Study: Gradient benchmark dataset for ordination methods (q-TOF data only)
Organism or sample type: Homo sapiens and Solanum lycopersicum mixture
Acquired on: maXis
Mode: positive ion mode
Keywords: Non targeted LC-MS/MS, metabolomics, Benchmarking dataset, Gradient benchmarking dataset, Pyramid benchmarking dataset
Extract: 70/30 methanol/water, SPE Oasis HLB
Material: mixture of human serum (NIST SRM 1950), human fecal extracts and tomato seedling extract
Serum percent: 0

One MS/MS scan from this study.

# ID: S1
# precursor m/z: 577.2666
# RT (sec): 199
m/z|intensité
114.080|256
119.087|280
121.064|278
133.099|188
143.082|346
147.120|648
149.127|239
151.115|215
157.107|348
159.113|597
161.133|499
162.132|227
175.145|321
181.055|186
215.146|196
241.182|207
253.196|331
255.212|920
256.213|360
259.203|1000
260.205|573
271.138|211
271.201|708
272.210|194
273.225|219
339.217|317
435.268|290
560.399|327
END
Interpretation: Fragments with one fitting formula: 157.107 C6H13N4O+, 149.127 C6H17N2O2+, 121.064 C8H9O+. Formula: undetermined. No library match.
